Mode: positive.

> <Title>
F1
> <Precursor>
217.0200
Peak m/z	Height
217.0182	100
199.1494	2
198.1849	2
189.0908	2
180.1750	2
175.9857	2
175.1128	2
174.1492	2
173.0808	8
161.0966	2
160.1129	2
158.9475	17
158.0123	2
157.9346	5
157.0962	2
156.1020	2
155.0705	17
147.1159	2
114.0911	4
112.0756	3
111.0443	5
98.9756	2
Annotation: Not annotated. Observed at 5295 s.

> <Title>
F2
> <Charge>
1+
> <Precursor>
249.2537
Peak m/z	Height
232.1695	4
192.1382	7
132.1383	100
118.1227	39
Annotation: Low-mass fragments fit 132.1383 C7H18NO+, 118.1227 C6H16NO+. Observed at 5298 s.

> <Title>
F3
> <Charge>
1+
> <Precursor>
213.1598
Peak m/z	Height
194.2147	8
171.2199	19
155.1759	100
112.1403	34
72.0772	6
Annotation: The ion is C11H21N2O2+. A better scan would help confirm this. Much of the strong signal is not assigned to this ion. Observed at 5300 s.

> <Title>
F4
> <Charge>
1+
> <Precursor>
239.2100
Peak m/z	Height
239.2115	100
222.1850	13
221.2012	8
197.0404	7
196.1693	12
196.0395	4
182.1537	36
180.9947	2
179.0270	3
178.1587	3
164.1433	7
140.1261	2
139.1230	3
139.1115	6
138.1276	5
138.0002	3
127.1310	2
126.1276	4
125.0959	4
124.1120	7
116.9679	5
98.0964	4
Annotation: C14H27N2O+; most likely C14H26N2O as [M+H]+. No structure assigned. (p = 0.70). Observed at 5305 s.
Peak assignments: m/z 239.2115 C14H27N2O+ precursor; m/z 222.1850 C14H24NO+ (loss of NH3); m/z 221.2012 C14H25N2+ (loss of H2O); m/z 196.1693 C12H22NO+ (loss of C2H5N); m/z 182.1537 C11H20NO+ (loss of C3H7N); m/z 178.1587 C12H20N+ (loss of C2H7NO); m/z 164.1433 C11H18N+ (loss of C3H9NO); m/z 139.1230 C8H15N2+; m/z 139.1115 C9H15O+; m/z 138.1276 C9H16N+; m/z 126.1276 C8H16N+; m/z 125.0959 C8H13O+; m/z 124.1120 C8H14N+; m/z 98.0964 C6H12N+

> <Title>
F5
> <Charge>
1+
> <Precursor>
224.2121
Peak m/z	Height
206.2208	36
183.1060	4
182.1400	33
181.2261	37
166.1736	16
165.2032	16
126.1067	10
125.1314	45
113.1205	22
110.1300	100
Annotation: The ion is C13H26N3+. A better scan would help confirm this. Much of the strong signal is not assigned to this ion. Observed at 5308 s.

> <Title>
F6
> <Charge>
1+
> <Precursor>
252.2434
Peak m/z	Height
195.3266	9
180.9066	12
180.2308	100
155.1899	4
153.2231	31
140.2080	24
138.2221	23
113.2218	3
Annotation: The ion is C15H30N3+. A better scan would help confirm this. Much of the strong signal is not assigned to this ion. Observed at 5312 s.

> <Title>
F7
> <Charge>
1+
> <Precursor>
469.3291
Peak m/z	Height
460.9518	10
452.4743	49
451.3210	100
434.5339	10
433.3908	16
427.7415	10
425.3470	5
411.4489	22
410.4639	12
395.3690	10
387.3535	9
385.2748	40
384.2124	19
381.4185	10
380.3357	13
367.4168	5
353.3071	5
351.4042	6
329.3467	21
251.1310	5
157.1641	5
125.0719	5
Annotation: Ion formula probably C30H45O4+. Observed at 5317 s.

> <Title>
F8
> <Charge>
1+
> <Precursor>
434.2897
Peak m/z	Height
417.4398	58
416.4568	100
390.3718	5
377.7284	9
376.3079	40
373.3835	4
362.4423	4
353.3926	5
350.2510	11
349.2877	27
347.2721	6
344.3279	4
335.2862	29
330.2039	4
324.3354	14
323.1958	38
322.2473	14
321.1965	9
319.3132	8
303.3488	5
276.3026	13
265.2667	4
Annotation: Ion formula probably C25H40NO5+. Much of the strong signal is not assigned to this ion. Observed at 5319 s.

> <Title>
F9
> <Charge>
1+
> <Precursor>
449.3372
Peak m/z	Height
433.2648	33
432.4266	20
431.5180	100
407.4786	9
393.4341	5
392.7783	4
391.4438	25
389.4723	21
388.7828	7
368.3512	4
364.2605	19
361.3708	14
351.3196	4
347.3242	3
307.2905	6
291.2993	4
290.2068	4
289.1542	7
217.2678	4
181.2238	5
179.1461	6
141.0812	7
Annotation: Ion formula probably C26H45N2O4+. A better scan would help confirm this. Much of the strong signal is not assigned to this ion. Observed at 5321 s.

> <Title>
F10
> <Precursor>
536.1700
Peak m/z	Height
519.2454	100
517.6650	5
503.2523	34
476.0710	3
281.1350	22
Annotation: Likely siloxane background ion. A better scan would help confirm this. (p = 0.93). Observed at 5324 s.

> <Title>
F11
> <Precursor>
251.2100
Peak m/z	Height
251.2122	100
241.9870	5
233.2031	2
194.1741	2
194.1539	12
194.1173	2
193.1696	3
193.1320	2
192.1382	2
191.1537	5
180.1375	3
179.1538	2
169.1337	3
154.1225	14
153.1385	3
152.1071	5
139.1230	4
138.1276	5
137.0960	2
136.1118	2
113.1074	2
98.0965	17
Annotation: Ranked ion formulas (unconfirmed): C15H27N2O+, score 0.83. Top candidate: [M+H]+ of C15H26N2O. If C15H27N2O+: fragment formulas: 194.1539 C12H20NO+, 193.1696 C12H21N2+, 192.1382 C12H18NO+, 191.1537 C12H19N2+, 180.1375 C11H18NO+, 179.1538 C11H19N2+, 169.1337 C9H17N2O+, 154.1225 C9H16NO+, 153.1385 C9H17N2+, 152.1071 C9H14NO+, 139.1230 C8H15N2+, 138.1276 C9H16N+, 137.0960 C9H13O+, 136.1118 C9H14N+, 113.1074 C6H13N2+, 98.0965 C6H12N+. Observed at 5324 s.

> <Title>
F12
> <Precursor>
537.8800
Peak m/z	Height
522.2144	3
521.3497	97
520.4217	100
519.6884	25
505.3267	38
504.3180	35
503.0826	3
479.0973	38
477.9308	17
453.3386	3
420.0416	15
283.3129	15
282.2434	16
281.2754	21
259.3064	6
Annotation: Likely inorganic or metal-containing ion. A better scan would help confirm this. (p = 0.78). Observed at 5327 s.

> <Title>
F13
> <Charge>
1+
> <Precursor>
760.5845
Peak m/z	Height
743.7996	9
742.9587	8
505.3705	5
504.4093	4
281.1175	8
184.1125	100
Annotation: A weak lead: PC 34:1, C42H82NO8P, [M+H]+. (p = 0.56). Observed at 5330 s.
Peak assignments: m/z 281.1175 C18H17O3+; m/z 184.1125 C13H14N+

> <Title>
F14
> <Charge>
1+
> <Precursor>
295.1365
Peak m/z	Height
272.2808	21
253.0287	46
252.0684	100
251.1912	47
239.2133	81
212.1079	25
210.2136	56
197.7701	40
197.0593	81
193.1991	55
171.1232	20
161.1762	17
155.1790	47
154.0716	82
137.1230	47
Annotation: Low-mass fragments fit 171.1232 C7H15N4O+. Observed at 5330 s.

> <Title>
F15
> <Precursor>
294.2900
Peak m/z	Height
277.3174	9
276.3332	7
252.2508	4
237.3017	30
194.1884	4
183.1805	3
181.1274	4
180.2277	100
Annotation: The ion is C18H36N3+. A better scan would help confirm this. Much of the strong signal is not assigned to this ion. Observed at 5333 s.

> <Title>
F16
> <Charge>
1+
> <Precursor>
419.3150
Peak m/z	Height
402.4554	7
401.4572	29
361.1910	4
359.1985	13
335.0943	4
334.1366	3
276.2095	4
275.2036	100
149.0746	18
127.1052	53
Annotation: Ion formula probably C26H43O4+. A better scan would help confirm this. Much of the strong signal is not assigned to this ion. Observed at 5343 s.

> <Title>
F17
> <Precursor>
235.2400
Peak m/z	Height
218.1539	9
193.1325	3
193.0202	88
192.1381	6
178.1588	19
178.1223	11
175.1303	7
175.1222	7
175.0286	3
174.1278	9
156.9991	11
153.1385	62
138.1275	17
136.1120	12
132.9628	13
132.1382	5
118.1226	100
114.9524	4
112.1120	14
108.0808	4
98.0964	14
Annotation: Possibly a dimer of the ion at 118.1226. Observed at 5343 s.

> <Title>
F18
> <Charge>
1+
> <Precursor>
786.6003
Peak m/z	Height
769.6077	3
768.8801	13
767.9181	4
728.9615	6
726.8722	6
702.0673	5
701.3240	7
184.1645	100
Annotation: Ion formula probably C44H85NO8P+. Much of the strong signal is not assigned to this ion. Observed at 5345 s.

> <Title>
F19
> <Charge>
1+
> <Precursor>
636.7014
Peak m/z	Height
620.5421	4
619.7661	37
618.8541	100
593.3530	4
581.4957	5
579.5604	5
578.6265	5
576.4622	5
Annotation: Ion formula probably C43H90NO+. Observed at 5346 s.

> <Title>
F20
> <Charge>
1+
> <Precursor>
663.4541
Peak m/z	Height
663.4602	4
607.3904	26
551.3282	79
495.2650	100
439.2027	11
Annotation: [M+H]+ of C42H63O4P, probably Tris(2,4-di-tert-butylphenyl)phosphate, CC(C)(C)c1ccc(OP(=O)(Oc2ccc(C(C)(C)C)cc2C(C)(C)C)Oc2ccc(C(C)(C)C)cc2C(C)(C)C)c(C(C)(C)C)c1. Class: Organic phosphoric acids and derivatives. (p = 0.80). Observed at 5351 s.
Peak assignments: m/z 663.4602 C42H64O4P+ precursor; m/z 607.3904 C38H56O4P+ (loss of C4H8); m/z 551.3282 C34H48O4P+; m/z 495.2650 C30H40O4P+; m/z 439.2027 C26H32O4P+
Structure candidates for C42H63O4P [M+H]+, most likely first: Tris(2,4-di-tert-butylphenyl)phosphate, CC(C)(C)c1ccc(OP(=O)(Oc2ccc(C(C)(C)C)cc2C(C)(C)C)Oc2ccc(C(C)(C)C)cc2C(C)(C)C)c(C(C)(C)C)c1, p=0.80; tris(3,5-ditert-butylphenyl) phosphate, CC(C)(C)c1cc(OP(=O)(Oc2cc(C(C)(C)C)cc(C(C)(C)C)c2)Oc2cc(C(C)(C)C)cc(C(C)(C)C)c2)cc(C(C)(C)C)c1, p=0.04; not listed, p=0.16

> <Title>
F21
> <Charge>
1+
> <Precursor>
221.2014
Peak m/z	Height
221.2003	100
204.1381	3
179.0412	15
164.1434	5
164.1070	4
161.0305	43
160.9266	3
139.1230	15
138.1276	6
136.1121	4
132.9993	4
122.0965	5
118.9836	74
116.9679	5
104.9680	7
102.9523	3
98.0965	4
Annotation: Low-mass fragments fit 164.1434 C11H18N+, 139.1230 C8H15N2+, 138.1276 C9H16N+, 136.1121 C9H14N+, 122.0965 C8H12N+. Observed at 5354 s.

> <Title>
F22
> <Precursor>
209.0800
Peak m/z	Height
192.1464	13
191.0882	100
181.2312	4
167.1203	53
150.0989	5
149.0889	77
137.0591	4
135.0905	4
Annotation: Ion formula probably C11H13O4+. A better scan would help confirm this. Much of the strong signal is not assigned to this ion. Observed at 5361 s.

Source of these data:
Source: Homo sapiens
Acquired on: LTQ Orbitrap Velos
Treatment: icMERS-CoV infection
Time: 48 h
Method: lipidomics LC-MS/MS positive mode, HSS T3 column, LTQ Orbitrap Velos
Material: primary human airway epithelial cells
Study: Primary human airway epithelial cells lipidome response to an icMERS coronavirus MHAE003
